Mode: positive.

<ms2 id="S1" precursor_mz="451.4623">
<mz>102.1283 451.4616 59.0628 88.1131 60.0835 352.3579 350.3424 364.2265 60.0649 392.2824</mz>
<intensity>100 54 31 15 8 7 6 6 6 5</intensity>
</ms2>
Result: Fragments with one fitting formula: 102.1283 C6H16N+, 88.1131 C5H14N+. No formula scored well. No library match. RT 879 s.

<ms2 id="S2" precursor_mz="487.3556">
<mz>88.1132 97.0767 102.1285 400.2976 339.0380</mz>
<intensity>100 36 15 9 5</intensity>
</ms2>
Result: Fragments with one fitting formula: 102.1285 C6H16N+, 97.0767 C5H9N2+, 88.1132 C5H14N+. No formula scored well. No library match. RT 924 s.

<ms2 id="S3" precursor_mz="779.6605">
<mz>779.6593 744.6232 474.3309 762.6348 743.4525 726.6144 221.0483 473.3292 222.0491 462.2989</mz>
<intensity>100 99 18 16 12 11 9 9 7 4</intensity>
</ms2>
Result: Precursor loses NH3 to 762.6348, H2O + NH3 to 744.6232. No formula scored well. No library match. RT 960 s.

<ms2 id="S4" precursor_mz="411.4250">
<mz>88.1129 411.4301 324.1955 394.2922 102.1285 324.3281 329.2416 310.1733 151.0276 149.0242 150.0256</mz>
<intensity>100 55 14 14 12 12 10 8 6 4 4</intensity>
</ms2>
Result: Fragments with one fitting formula: 102.1285 C6H16N+, 88.1129 C5H14N+. No formula scored well. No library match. RT 1052 s.

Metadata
Species: Homo sapiens
This injection: clinical group: scleroderma, high risk, normal pulmonary pressures; treatment: peak exercise; material: plasma; method: reversed-phase LC-MS, positive mode, QTOF
Project: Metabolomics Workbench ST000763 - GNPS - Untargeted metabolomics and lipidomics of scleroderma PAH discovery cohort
